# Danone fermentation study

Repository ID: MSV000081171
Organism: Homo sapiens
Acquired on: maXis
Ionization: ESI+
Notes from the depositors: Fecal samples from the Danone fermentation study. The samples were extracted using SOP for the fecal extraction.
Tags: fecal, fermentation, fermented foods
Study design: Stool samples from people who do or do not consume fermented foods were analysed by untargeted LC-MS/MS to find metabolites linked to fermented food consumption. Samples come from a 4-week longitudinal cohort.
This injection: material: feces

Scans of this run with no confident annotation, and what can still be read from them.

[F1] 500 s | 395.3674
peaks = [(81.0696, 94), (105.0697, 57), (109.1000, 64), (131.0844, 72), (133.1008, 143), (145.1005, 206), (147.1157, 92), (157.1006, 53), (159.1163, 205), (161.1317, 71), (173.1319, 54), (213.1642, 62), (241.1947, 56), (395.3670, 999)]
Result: Tentative composition C29H47+. Estimated probability 0.88.
Peak assignments: 81.0696 = C6H9+; 105.0697 = C8H9+; 131.0844 = C10H11+; 133.1008 = C10H13+; 145.1005 = C11H13+; 147.1157 = C11H15+; 157.1006 = C12H13+; 159.1163 = C12H15+; 161.1317 = C12H17+; 173.1319 = C13H17+; 213.1642 = C16H21+; 241.1947 = C18H25+; 395.3670 = precursor
Candidates, with the chance of each: Ikshusterol, CCC(CCC(C)C1CCC2C3C(O)C=C4CC(O)CCC4(C)C3CCC12C)C(C)C as [M+H-2H2O]+, p=19%; Stigmast-4-ene-3,6-diol, CCC(CCC(C)C1CCC2C3CC(O)C4=CC(O)CCC4(C)C3CCC12C)C(C)C as [M+H-2H2O]+, p=4%; CCC(CCC(C)C1CCC2C3C=CC4=CC=CCC4(C)C3CCC12C)C(C)C as [M+H]+, p=4%; something else, p=73%

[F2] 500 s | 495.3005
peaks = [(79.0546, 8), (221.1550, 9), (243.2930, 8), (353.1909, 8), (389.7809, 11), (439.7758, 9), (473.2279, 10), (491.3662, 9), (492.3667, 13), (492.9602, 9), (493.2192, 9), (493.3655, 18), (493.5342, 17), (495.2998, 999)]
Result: The ion is C29H45NaO3P+. This ion alone may not settle the call.

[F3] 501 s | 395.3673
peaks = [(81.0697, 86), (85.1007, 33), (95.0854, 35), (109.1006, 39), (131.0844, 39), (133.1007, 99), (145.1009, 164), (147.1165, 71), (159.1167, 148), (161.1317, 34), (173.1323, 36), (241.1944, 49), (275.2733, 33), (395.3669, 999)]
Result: Tentative composition C29H47+. Class: Steroids and steroid derivatives. Estimated probability 0.88.
Peak assignments: 81.0697 = C6H9+; 85.1007 = C6H13+; 95.0854 = C7H11+; 109.1006 = C8H13+; 133.1007 = C10H13+; 145.1009 = C11H13+; 147.1165 = C11H15+; 159.1167 = C12H15+; 161.1317 = C12H17+; 173.1323 = C13H17+; 241.1944 = C18H25+; 275.2733 = C20H35+; 395.3669 = precursor
Candidates, with the chance of each: Ikshusterol, CCC(CCC(C)C1CCC2C3C(O)C=C4CC(O)CCC4(C)C3CCC12C)C(C)C as [M+H-2H2O]+, p=19%; Stigmast-4-ene-3,6-diol, CCC(CCC(C)C1CCC2C3CC(O)C4=CC(O)CCC4(C)C3CCC12C)C(C)C as [M+H-2H2O]+, p=4%; CCC(CCC(C)C1CCC2C3C=CC4=CC=CCC4(C)C3CCC12C)C(C)C as [M+H]+, p=4%; something else, p=73%

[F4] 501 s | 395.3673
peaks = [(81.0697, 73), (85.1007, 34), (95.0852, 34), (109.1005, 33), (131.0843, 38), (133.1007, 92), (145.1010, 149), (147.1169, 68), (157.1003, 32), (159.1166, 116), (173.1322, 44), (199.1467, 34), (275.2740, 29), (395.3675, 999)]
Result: Tentative composition C29H47+. Class: Steroids and steroid derivatives. Estimated probability 0.88.
Peak assignments: 81.0697 = C6H9+; 85.1007 = C6H13+; 95.0852 = C7H11+; 109.1005 = C8H13+; 133.1007 = C10H13+; 145.1010 = C11H13+; 147.1169 = C11H15+; 157.1003 = C12H13+; 159.1166 = C12H15+; 173.1322 = C13H17+; 275.2740 = C20H35+; 395.3675 = precursor
Candidates, with the chance of each: Ikshusterol, CCC(CCC(C)C1CCC2C3C(O)C=C4CC(O)CCC4(C)C3CCC12C)C(C)C as [M+H-2H2O]+, p=19%; Stigmast-4-ene-3,6-diol, CCC(CCC(C)C1CCC2C3CC(O)C4=CC(O)CCC4(C)C3CCC12C)C(C)C as [M+H-2H2O]+, p=4%; CCC(CCC(C)C1CCC2C3C=CC4=CC=CCC4(C)C3CCC12C)C(C)C as [M+H]+, p=4%; something else, p=73%

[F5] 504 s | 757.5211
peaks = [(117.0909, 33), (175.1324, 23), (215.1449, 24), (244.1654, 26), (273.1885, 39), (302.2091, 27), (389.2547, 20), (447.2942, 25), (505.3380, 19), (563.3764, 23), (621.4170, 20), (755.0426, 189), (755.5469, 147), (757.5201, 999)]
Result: Tentative composition C41H75NO9P+. The selected precursor is its M+1 isotope peak.

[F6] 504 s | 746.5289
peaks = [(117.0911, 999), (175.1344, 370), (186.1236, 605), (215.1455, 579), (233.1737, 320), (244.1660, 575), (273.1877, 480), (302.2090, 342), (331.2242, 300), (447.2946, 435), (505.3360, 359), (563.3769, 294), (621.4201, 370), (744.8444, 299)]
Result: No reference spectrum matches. Formula: undetermined. Fragments with one fitting formula: 117.0911 C6H13O2+.

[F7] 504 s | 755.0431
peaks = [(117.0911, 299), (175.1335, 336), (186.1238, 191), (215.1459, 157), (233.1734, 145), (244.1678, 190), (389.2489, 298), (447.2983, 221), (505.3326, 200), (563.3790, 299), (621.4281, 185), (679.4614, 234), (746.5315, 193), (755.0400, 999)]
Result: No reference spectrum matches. Formula: undetermined. Fragments with one fitting formula: 117.0911 C6H13O2+.

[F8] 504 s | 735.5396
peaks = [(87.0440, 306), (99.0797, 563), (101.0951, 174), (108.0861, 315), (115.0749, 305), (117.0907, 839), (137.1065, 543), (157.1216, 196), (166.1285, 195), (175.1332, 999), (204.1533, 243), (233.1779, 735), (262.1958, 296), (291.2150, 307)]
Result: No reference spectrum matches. Formula: undetermined. Fragments with one fitting formula: 137.1065 C8H13N2+, 87.0440 C4H7O2+.

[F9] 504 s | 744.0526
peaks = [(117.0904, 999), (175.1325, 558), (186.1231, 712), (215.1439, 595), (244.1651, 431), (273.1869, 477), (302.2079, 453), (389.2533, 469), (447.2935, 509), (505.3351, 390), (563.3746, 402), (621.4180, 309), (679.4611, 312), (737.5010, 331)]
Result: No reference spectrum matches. Formula: undetermined.

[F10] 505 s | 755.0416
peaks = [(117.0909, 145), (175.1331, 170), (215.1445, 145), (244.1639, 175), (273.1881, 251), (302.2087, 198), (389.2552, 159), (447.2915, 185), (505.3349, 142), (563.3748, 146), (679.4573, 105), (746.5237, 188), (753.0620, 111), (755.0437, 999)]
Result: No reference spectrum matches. Formula: undetermined.

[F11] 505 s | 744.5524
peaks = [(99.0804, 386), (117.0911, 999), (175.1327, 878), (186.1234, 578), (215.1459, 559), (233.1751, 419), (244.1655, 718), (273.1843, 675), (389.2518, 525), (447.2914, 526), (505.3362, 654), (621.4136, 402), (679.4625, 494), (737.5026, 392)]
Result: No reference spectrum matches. Formula: undetermined. Fragments with one fitting formula: 117.0911 C6H13O2+.

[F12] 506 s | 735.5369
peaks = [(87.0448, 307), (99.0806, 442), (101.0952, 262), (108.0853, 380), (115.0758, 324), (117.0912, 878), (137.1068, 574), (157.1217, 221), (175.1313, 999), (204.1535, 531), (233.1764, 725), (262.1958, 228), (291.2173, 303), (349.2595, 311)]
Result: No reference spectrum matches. Formula: undetermined. Fragments with one fitting formula: 137.1068 C8H13N2+, 117.0912 C6H13O2+, 115.0758 C6H11O2+, 99.0806 C6H11O+, 87.0448 C4H7O2+.

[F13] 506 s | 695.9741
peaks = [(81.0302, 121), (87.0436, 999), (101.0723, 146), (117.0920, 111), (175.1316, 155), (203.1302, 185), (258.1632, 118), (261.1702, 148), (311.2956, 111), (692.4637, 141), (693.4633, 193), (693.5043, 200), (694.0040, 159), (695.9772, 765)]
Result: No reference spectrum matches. Formula: undetermined. Fragments with one fitting formula: 87.0436 C4H7O2+.

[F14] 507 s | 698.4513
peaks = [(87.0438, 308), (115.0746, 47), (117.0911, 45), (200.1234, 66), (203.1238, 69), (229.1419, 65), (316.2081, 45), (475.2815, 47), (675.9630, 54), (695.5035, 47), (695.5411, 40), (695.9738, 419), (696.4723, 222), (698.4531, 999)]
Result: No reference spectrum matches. Formula: undetermined. Fragments with one fitting formula: 117.0911 C6H13O2+, 87.0438 C4H7O2+.

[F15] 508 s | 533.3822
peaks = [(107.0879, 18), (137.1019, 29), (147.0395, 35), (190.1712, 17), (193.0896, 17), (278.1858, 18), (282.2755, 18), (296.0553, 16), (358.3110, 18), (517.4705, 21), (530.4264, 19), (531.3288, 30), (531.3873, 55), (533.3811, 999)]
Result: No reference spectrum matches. Formula: undetermined.

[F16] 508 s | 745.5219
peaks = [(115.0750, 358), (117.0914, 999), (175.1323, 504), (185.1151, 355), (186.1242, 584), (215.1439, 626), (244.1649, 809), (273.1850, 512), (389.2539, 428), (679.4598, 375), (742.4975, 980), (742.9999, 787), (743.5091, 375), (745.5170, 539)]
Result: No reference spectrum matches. Formula: undetermined. Fragments with one fitting formula: 117.0914 C6H13O2+.

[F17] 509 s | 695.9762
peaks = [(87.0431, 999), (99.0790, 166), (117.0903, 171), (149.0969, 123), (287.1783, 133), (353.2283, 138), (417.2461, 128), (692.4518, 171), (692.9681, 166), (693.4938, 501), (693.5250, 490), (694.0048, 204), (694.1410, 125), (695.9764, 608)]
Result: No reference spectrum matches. Formula: undetermined. Fragments with one fitting formula: 149.0969 C10H13O+, 87.0431 C4H7O2+.

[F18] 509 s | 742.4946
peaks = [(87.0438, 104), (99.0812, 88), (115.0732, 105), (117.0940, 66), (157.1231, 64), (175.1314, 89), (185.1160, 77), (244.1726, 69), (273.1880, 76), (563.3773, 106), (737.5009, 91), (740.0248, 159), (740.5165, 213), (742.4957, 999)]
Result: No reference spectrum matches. Formula: undetermined. Fragments with one fitting formula: 99.0812 C6H11O+, 87.0438 C4H7O2+.

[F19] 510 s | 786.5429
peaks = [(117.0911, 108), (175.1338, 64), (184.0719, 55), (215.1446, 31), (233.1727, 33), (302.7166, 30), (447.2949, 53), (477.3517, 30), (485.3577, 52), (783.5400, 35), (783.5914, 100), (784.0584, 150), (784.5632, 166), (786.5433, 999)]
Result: Tentative composition C46H77NO7P+. A better scan would help confirm this.

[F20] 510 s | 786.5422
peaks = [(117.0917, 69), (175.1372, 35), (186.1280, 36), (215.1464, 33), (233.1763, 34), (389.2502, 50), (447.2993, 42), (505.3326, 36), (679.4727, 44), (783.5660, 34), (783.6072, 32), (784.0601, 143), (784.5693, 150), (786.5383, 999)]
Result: Tentative composition C46H77NO7P+. A better scan would help confirm this.

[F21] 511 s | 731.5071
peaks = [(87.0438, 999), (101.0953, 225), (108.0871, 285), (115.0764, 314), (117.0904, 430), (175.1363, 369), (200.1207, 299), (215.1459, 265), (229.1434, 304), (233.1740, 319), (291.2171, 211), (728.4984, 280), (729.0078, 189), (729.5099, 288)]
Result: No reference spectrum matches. Formula: undetermined. Fragments with one fitting formula: 87.0438 C4H7O2+.

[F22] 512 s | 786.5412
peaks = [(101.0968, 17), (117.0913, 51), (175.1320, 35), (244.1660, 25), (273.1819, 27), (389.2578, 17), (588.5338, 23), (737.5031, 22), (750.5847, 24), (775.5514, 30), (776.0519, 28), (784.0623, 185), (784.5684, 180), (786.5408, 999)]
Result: Tentative composition C46H77NO7P+. A better scan would help confirm this.

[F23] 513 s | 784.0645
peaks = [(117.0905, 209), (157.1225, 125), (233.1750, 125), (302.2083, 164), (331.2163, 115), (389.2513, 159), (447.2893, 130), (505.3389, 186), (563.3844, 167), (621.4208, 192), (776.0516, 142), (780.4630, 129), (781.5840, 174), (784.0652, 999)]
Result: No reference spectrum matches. Formula: undetermined. Fragments with one fitting formula: 157.1225 C9H17O2+.

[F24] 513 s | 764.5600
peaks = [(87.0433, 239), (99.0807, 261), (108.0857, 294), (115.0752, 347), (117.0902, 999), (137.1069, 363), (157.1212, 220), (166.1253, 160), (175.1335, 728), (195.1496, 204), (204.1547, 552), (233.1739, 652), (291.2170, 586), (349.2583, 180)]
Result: Tentatively the lipid PC 36:4 (C44H80NO8P, [M+H-H2O]+). A better scan would help confirm this. Estimated probability 0.67.
Peak assignments: 87.0433 = C4H7O2+; 99.0807 = C6H11O+; 115.0752 = C6H11O2+; 117.0902 = C6H13O2+; 157.1212 = C9H17O2+; 175.1335 = C9H19O3+; 233.1739 = C12H25O4+

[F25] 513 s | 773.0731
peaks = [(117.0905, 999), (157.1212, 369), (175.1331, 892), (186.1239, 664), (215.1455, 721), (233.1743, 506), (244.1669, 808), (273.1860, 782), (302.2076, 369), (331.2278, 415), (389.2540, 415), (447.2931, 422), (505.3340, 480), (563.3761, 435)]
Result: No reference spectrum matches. Formula: undetermined.

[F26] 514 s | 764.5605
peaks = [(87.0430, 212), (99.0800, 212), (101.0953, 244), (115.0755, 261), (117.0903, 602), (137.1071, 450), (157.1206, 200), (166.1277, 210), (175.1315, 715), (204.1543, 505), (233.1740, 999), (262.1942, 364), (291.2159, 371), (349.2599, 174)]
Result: Tentative composition C44H79NO7P+. A better scan would help confirm this.

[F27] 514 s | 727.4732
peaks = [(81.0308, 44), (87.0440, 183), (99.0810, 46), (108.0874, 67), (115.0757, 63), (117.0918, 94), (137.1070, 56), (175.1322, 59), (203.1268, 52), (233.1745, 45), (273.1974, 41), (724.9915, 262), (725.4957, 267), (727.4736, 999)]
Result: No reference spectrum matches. Formula: undetermined. Fragments with one fitting formula: 137.1070 C8H13N2+, 117.0918 C6H13O2+, 115.0757 C6H11O2+, 99.0810 C6H11O+, 87.0440 C4H7O2+.

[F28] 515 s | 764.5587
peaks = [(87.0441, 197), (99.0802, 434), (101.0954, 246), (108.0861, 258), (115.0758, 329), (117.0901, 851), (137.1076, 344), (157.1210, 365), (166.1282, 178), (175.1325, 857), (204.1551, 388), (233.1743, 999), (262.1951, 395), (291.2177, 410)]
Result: Tentatively the lipid PC 36:4 (C44H80NO8P, [M+H-H2O]+). A better scan would help confirm this. Estimated probability 0.68.
Peak assignments: 87.0441 = C4H7O2+; 99.0802 = C6H11O+; 101.0954 = C6H13O+; 115.0758 = C6H11O2+; 117.0901 = C6H13O2+; 175.1325 = C9H19O3+; 233.1743 = C12H25O4+

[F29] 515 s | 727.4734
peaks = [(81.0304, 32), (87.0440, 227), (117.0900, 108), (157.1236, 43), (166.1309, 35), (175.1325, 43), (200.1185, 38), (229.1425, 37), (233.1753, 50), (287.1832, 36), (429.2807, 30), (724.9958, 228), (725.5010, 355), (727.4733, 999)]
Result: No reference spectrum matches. Formula: undetermined. Fragments with one fitting formula: 87.0440 C4H7O2+.
